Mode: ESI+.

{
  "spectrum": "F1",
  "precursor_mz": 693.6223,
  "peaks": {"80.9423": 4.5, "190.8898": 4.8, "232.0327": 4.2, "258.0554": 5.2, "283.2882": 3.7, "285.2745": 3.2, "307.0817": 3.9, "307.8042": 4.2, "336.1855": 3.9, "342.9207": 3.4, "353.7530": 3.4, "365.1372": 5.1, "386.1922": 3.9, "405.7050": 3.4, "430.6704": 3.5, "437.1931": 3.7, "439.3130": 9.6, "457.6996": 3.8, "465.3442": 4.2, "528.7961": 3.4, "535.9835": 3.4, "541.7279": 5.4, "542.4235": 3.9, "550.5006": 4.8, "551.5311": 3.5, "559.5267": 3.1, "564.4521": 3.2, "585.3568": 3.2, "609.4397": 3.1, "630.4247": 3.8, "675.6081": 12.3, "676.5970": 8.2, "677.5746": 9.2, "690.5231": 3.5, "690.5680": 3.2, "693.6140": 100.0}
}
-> Losses from the precursor: NH3 to 676.5970, H2O to 675.6081. Eluted at 6.0 min.

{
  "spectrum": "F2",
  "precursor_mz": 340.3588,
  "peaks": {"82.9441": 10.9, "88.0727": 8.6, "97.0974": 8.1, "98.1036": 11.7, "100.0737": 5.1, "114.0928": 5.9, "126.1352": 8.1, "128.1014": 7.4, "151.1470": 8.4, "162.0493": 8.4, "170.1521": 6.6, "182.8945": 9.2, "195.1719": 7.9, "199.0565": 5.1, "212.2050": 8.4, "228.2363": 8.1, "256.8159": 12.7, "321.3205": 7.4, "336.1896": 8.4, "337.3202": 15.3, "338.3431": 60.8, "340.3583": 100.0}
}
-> Best ion formula, uncertain: C22H46NO+. A better scan would help confirm this. Eluted at 6.3 min.

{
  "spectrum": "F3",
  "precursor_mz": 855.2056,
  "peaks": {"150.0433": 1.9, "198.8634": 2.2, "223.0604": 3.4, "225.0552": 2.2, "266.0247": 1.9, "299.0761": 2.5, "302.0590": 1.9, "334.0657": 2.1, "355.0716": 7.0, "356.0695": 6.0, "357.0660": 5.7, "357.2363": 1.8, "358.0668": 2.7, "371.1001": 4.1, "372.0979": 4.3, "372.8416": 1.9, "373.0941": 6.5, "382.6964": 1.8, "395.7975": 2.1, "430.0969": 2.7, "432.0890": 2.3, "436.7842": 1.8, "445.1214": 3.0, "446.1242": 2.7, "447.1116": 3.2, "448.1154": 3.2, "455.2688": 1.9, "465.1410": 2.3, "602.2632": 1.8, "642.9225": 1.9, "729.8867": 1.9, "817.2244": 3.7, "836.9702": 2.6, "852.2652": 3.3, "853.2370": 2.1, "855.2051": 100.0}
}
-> Reads as siloxane background ion. A better scan would help confirm this. Eluted at 6.8 min.

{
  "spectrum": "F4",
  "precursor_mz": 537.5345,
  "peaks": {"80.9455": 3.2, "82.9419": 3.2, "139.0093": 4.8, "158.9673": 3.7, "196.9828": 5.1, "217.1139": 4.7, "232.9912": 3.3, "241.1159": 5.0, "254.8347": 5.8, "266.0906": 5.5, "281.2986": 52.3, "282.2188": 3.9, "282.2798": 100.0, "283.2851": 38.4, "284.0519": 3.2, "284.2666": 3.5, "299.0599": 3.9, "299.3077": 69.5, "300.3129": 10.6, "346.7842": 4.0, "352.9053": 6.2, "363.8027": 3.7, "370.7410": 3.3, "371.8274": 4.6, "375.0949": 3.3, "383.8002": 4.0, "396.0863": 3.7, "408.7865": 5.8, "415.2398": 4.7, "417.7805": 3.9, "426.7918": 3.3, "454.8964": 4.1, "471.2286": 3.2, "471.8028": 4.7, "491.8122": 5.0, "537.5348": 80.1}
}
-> [M+H]+ of C34H68N2O2; a weak lead is N-[2-(hexadecanoylamino)ethyl]hexadecanamide, CCCCCCCCCCCCCCCC(=O)NCCNC(=O)CCCCCCCCCCCCCCC or something close to it. Likely class: Fatty Acyls. A better scan would help confirm this. Eluted at 6.0 min.
Assigned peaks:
282.2798 = C18H36NO+
537.5348 = C34H69N2O2+ precursor
Ranked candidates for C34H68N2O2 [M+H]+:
N-[2-(hexadecanoylamino)ethyl]hexadecanamide, CCCCCCCCCCCCCCCC(=O)NCCNC(=O)CCCCCCCCCCCCCCC (0.63)
something else (0.37)

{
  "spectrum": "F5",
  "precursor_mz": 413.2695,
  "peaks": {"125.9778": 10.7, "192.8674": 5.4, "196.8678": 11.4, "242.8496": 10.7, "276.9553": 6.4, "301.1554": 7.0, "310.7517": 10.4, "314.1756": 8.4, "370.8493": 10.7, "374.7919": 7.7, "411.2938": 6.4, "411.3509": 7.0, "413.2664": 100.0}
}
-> Best ion formula, uncertain: C24H38NaO4+. A better scan would help confirm this. Eluted at 5.9 min.

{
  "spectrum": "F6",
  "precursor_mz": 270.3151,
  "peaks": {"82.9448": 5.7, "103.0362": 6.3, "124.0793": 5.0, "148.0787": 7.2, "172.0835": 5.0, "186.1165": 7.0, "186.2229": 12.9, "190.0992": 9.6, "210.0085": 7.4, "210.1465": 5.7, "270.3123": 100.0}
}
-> Best ion formula, uncertain: C18H40N+. Eluted at 7.4 min.

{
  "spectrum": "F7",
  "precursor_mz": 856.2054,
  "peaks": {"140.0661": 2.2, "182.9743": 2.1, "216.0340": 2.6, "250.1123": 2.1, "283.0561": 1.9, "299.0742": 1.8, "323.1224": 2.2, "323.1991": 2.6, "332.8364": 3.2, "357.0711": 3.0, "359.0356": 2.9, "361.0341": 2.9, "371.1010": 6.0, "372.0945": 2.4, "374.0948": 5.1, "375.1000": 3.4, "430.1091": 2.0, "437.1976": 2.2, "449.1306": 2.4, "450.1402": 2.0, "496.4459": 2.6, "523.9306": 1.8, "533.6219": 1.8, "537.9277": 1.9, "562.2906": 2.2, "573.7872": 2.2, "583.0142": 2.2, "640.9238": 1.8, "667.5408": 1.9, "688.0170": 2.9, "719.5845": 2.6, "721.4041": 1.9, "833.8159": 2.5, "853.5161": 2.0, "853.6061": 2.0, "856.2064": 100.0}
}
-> Best ion formula, uncertain: C42H40NaO18+. What was isolated is the M+1 isotope of that ion. Eluted at 6.8 min.

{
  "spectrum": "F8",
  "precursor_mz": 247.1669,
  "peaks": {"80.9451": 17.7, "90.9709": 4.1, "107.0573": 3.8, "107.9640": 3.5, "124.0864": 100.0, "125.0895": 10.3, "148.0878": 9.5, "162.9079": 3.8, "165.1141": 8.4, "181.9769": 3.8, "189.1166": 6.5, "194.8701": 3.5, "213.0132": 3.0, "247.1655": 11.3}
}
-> Best ion formula, uncertain: C12H19N6+. A better scan would help confirm this. Eluted at 6.8 min.
Assigned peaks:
124.0864 = C6H10N3+
148.0878 = C8H10N3+
165.1141 = C8H13N4+
247.1655 = C12H19N6+ precursor

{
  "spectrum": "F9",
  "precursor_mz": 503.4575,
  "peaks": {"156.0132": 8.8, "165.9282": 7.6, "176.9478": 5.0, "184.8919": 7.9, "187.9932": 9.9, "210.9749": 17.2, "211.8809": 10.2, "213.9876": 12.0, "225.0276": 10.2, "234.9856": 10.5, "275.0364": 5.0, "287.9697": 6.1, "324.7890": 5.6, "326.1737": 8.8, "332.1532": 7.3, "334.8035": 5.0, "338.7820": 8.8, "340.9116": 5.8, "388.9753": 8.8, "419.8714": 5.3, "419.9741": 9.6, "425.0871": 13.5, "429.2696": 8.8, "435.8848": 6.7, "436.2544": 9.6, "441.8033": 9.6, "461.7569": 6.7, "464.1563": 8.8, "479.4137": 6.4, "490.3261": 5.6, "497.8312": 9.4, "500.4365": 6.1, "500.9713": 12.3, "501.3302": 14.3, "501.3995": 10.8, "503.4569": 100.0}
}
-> Best ion formula, uncertain: C30H60N2NaO2+. Another ion of the same compound would help confirm this. Eluted at 6.5 min.

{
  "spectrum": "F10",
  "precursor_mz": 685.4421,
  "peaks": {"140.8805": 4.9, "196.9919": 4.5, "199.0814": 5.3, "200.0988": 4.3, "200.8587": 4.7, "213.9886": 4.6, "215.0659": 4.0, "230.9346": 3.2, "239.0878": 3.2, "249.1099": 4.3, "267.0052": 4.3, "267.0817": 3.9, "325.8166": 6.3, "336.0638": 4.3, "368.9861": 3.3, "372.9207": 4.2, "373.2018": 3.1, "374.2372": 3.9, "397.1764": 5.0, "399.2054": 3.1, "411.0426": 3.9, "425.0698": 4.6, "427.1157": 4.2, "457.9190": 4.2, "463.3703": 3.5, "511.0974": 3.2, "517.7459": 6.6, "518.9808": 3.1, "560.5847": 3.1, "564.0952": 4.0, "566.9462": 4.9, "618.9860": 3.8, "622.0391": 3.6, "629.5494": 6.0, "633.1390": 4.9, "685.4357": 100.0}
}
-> Best ion formula, uncertain: C42H63NaO4P+. Another ion of the same compound would help confirm this. Eluted at 7.1 min.

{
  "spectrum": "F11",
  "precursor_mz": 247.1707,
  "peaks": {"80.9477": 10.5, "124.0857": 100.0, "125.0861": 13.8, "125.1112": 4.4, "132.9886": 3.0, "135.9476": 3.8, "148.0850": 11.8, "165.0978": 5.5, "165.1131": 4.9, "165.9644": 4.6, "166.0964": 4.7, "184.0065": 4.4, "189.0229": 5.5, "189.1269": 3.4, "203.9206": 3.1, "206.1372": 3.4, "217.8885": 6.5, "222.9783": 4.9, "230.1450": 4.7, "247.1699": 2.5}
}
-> Best ion formula, uncertain: C16H23O2+. A better scan would help confirm this. Much of the strong signal is not assigned to this ion. Eluted at 7.0 min.

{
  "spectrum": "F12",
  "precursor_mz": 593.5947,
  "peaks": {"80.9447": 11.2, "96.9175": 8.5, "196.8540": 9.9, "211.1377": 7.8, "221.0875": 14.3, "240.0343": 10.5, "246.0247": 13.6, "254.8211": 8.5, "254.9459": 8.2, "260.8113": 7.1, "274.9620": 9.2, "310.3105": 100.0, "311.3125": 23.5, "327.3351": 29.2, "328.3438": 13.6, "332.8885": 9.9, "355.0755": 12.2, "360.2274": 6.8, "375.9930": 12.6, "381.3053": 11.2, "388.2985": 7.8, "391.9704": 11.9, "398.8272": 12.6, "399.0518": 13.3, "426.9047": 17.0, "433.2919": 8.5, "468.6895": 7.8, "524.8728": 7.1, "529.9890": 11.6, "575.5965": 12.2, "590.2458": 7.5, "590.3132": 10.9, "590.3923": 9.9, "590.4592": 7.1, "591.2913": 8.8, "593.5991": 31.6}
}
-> Best ion formula, uncertain: C38H77N2O2+. Eluted at 6.2 min.

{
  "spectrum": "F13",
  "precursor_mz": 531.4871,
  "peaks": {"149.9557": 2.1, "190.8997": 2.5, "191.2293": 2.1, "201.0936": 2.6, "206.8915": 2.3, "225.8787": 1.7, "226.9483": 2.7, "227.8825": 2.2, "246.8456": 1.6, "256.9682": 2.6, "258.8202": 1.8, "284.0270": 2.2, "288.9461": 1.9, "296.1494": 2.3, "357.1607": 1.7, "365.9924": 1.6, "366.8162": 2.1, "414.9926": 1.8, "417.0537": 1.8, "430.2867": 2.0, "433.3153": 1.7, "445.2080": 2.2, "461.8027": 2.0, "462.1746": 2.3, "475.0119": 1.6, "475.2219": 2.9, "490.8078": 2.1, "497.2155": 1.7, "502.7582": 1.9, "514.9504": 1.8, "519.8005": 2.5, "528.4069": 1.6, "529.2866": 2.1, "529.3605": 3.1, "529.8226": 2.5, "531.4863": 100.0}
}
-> The ion is C32H64N2NaO2+. Another ion of the same compound would help confirm this. Eluted at 7.1 min.

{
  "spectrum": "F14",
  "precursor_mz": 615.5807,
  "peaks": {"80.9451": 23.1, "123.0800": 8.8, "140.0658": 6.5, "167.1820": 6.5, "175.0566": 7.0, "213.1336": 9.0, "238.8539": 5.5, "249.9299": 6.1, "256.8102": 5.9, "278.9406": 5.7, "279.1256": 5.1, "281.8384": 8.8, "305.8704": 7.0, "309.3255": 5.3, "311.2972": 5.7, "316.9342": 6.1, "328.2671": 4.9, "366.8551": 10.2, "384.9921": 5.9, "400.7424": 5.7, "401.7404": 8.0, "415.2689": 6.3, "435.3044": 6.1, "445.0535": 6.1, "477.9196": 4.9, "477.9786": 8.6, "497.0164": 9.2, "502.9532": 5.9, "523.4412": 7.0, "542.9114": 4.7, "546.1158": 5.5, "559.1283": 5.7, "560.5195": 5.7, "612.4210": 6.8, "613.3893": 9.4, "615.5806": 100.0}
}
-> Best ion formula, uncertain: C38H76N2NaO2+. Another ion of the same compound would help confirm this. Eluted at 6.3 min.

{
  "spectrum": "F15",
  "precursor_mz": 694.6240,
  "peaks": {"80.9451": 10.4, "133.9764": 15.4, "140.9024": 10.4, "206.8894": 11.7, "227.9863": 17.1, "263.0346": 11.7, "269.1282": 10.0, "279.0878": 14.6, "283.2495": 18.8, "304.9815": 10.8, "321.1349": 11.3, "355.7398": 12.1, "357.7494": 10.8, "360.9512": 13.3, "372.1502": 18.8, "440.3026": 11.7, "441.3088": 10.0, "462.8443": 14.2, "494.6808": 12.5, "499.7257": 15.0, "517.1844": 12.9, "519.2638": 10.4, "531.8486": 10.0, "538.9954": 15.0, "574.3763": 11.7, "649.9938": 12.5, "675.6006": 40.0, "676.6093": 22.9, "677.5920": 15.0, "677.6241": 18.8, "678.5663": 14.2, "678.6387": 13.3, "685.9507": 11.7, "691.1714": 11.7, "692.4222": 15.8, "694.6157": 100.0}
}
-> Losses from the precursor: NH3 to 677.5920, H2O to 676.6093. Eluted at 7.0 min.

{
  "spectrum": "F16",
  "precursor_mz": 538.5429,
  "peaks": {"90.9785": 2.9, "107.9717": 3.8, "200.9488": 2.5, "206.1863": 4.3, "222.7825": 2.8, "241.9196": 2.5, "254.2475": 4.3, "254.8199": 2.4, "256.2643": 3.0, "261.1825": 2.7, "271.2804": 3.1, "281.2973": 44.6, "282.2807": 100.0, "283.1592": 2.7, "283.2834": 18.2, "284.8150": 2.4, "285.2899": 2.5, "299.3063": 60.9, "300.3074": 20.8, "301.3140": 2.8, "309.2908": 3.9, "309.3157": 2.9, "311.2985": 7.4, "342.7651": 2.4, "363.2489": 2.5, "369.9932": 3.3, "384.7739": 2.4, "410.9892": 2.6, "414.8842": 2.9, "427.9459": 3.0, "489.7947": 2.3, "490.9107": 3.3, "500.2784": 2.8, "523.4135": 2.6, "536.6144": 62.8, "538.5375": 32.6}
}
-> C34H69N2O2+; most likely C34H68N2O2 as [M+H]+. No structure assigned. What was isolated is the M+1 isotope of that ion. Eluted at 6.0 min.

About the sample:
Sample origin: Homo sapiens
Mass spectrometer: maXis
Study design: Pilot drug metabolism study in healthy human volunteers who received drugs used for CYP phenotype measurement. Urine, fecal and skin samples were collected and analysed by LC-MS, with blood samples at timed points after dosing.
Run type: standard
Title: DrugMetabolism
Accession: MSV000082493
